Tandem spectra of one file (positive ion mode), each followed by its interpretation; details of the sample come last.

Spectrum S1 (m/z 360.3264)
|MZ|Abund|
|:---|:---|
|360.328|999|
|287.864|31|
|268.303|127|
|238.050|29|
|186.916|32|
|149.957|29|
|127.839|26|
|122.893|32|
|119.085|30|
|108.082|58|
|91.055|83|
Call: Tentatively the lipid FA 22:1 amide (C22H43NO, [M+Na]+). This ion alone may not settle the call. Confidence 0.70. Retention time: 51.8 min.
Peak assignments: 360.328: precursor | 268.303: C18H38N+ | 108.082: C7H10N+ | 91.055: C7H7+

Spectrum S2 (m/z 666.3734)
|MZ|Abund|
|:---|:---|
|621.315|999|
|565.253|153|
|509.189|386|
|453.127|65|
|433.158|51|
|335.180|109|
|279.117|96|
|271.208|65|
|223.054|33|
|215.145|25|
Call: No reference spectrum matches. Ranked ion formulas (unconfirmed): C35H58NO7P2+ 0.44. Mass differences fit C2H7N to 621.315. Retention time: 51.8 min.

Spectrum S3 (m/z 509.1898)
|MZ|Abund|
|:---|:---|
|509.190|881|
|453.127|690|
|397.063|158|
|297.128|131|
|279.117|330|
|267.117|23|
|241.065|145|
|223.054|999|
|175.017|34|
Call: Likely metal adduct ion. Confidence 0.66. Retention time: 51.9 min.

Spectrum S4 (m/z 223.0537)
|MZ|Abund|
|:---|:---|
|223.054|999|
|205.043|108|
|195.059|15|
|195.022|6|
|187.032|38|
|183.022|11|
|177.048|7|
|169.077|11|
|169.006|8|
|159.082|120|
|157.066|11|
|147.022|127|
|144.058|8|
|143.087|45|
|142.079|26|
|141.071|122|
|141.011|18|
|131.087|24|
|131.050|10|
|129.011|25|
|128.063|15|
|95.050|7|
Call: Ion formula probably C12H12ClO2+. This ion alone may not settle the call. Confidence 0.86. Retention time: 51.9 min.
Peak assignments: 223.054: precursor | 205.043: C12H10ClO+ | 195.059: C11H12ClO+ | 195.022: C10H8ClO2+ | 187.032: C12H8Cl+ | 183.022: C9H8ClO2+ | 177.048: C11H10Cl+ | 169.006: C8H6ClO2+ | 159.082: C11H11O+ | 157.066: C11H9O+ | 147.022: C6H8ClO2+ | 143.087: C11H11+ | 142.079: C11H10+• | 141.071: C11H9+ | 141.011: C7H6ClO+ | 131.087: C10H11+ | 131.050: C9H7O+ | 129.011: C6H6ClO+ | 128.063: C10H8+• | 95.050: C6H7O+

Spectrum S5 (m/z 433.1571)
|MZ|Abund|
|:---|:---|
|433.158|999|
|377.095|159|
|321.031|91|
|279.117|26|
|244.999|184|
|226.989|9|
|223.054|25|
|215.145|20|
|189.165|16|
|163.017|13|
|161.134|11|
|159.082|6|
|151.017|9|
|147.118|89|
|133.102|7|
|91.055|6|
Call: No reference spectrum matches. Ranked ion formulas (unconfirmed): C19H31O7P2+ 0.28; C24H27NaO4P+ 0.11. Mass differences fit C4H8 to 377.095. By mass alone: 161.134 C12H17+, 147.118 C11H15+. Retention time: 51.9 min.

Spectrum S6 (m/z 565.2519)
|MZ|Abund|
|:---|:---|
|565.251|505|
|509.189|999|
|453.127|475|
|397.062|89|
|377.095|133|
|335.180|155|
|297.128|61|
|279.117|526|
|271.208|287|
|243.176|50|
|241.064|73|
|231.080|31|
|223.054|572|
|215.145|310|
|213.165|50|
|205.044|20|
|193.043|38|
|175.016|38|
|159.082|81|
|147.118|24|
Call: Ion formula probably C29H43O7P2+. Confidence 0.58. Retention time: 52.0 min.
Peak assignments: 565.251: precursor | 509.189: C25H35O7P2+ | 453.127: C21H27O7P2+ | 397.062: C17H19O7P2+ | 377.095: C15H23O7P2+ | 335.180: C19H28O3P+ | 297.128: C15H22O4P+ | 279.117: C15H20O3P+ | 271.208: C19H27O+ | 243.176: C17H23O+ | 241.064: C11H14O4P+ | 223.054: C11H12O3P+ | 215.145: C15H19O+ | 213.165: C16H21+ | 159.082: C11H11O+

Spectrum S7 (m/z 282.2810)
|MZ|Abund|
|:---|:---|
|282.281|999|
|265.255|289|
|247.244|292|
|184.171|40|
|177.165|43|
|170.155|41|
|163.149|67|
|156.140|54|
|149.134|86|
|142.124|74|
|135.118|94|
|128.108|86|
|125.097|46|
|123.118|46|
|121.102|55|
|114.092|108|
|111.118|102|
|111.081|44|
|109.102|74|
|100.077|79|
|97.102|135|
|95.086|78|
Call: Tentatively the lipid FA 18:1 amide (C18H35NO, [M+H]+). Confidence 0.53. Retention time: 52.0 min.
Peak assignments: 282.281: precursor | 265.255: C18H33O+ | 247.244: C18H31+ | 184.171: C11H22NO+ | 170.155: C10H20NO+ | 156.140: C9H18NO+ | 149.134: C11H17+ | 142.124: C8H16NO+ | 135.118: C10H15+ | 128.108: C7H14NO+ | 125.097: C8H13O+ | 123.118: C9H15+ | 121.102: C9H13+ | 114.092: C6H12NO+ | 111.118: C8H15+ | 111.081: C7H11O+ | 109.102: C8H13+ | 100.077: C5H10NO+ | 97.102: C7H13+ | 95.086: C7H11+

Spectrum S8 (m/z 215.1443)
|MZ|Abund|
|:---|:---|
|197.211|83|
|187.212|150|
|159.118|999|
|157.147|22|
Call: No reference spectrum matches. Ranked ion formulas (unconfirmed): C15H19O+ 0.35. By mass alone: 159.118 C12H15+. Retention time: 52.1 min.

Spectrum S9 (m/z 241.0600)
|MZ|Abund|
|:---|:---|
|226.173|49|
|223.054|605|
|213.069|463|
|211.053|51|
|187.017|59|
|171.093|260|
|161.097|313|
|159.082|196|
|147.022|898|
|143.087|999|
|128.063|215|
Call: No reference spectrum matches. No confident formula. Retention time: 52.2 min.

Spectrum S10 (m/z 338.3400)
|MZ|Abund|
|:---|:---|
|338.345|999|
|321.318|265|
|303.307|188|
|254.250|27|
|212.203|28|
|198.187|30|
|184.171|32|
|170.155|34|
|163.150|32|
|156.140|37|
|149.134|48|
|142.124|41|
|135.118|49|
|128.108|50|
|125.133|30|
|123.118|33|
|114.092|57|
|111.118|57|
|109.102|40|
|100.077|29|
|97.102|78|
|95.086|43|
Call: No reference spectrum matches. No confident formula. By mass alone: 135.118 C10H15+, 128.108 C7H14NO+, 125.133 C9H17+, 123.118 C9H15+, 114.092 C6H12NO+, 111.118 C8H15+, 109.102 C8H13+, 100.077 C5H10NO+, 97.102 C7H13+, 95.086 C7H11+. Retention time: 52.4 min.

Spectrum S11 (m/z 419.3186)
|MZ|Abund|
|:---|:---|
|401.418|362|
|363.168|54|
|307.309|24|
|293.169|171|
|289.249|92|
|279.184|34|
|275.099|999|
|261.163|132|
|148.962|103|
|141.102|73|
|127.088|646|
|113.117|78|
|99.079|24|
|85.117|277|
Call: Ion formula probably C26H43O4+. A better scan would help confirm this. Some main peaks are unassigned, so the spectrum may be mixed. Retention time: 52.6 min.

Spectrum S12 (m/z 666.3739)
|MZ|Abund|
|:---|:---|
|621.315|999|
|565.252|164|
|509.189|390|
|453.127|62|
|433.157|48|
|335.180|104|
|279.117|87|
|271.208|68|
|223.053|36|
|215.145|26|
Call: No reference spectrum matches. Ranked ion formulas (unconfirmed): C35H58NO7P2+ 0.50. The first would be C35H57NO7P2 as [M+H]+. Under C35H58NO7P2+: assigned ions: 621.315 C33H51O7P2+, 565.252 C29H43O7P2+, 509.189 C25H35O7P2+, 453.127 C21H27O7P2+, 433.157 C19H31O7P2+, 335.180 C19H28O3P+, 279.117 C15H20O3P+, 271.208 C19H27O+. Mass differences fit C2H7N to 621.315. Retention time: 52.9 min.

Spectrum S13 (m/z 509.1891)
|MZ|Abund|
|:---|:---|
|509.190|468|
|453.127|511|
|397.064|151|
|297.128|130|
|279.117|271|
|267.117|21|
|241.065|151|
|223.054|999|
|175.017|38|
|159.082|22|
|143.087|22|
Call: Likely metal adduct ion. Confidence 0.66. Retention time: 53.0 min.

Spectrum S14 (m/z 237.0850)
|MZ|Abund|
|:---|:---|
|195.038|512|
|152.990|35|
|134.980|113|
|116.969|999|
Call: Likely calcium adduct ion: CaC8H21O3S+. Confidence 0.93. Retention time: 53.2 min.

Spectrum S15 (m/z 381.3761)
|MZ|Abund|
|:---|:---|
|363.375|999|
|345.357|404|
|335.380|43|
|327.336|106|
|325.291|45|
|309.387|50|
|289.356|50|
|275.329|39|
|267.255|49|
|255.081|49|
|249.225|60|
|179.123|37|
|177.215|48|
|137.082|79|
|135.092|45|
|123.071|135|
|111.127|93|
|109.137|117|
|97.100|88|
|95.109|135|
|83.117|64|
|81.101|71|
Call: Composition C25H49O2+; not identified further. A better scan would help confirm this. Retention time: 53.2 min.

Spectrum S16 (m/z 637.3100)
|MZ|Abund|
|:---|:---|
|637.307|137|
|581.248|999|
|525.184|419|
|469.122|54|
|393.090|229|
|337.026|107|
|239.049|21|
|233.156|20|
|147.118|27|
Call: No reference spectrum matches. Ranked ion formulas (unconfirmed): C27H50NaO15+ 0.72; C29H49O15+ 0.17. The first would be C27H50O15 as [M+Na]+. Under C27H50NaO15+: fragments: 581.248 C23H42NaO15+, 525.184 C19H34NaO15+, 469.122 C15H26NaO15+, 393.090 C11H21O15+, 337.026 C7H13O15+. Mass differences fit C4H8 to 581.248. Retention time: 53.3 min.

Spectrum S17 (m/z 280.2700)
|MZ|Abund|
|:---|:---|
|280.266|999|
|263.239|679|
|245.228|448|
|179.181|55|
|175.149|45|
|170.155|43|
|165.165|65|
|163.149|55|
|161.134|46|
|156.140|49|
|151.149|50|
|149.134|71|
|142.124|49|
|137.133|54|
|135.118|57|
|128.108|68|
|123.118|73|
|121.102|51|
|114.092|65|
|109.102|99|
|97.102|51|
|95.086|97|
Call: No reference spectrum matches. No confident formula. Retention time: 53.3 min.

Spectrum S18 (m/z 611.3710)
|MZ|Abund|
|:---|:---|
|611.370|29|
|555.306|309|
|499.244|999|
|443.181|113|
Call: Ion formula probably C40H52O3P+. Class: Benzene and substituted derivatives. Confidence 0.66. Retention time: 53.4 min.
Peak assignments: 611.370: precursor | 555.306: C36H44O3P+ | 499.244: C32H36O3P+ | 443.181: C28H28O3P+
Ranked candidates for C40H51O3P [M+H]+: CC(C)(C)c1ccc(OP(Oc2ccc(-c3ccccc3)cc2)Oc2ccc(C(C)(C)C)cc2C(C)(C)C)c(C(C)(C)C)c1 (in silico), p=0.10 | not listed, p=0.90

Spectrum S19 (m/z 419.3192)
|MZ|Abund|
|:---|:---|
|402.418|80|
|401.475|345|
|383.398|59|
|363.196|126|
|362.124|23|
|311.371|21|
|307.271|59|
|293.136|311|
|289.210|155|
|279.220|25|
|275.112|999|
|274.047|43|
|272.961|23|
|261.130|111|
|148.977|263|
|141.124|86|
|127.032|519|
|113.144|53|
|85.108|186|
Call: Ion formula probably C26H43O4+. A better scan would help confirm this. Some main peaks are unassigned, so the spectrum may be mixed. Retention time: 53.6 min.

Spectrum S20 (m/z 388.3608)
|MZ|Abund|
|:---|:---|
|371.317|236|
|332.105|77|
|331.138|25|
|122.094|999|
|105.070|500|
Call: Ion formula probably C26H46NO+. Retention time: 53.7 min.

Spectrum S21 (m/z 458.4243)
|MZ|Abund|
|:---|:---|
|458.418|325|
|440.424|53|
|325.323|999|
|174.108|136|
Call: Composition C27H56NO4+; not identified further. A better scan would help confirm this. Some main peaks are unassigned, so the spectrum may be mixed. Retention time: 53.9 min.

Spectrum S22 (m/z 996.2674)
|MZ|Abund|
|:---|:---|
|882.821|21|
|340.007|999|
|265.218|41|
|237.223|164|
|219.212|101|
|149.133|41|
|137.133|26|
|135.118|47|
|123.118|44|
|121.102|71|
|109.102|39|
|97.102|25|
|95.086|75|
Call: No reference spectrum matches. No confident formula. By mass alone: 121.102 C9H13+, 95.086 C7H11+. Retention time: 54.0 min.

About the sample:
Source: Mus musculus
MS platform: LTQ Orbitrap Velos
Preparation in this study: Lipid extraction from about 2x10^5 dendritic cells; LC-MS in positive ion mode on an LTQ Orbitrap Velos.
This injection: method: lipidomics, positive mode, LTQ Orbitrap Velos; material: dendritic cells; treatment: mock inoculum; time: 12 h
Title: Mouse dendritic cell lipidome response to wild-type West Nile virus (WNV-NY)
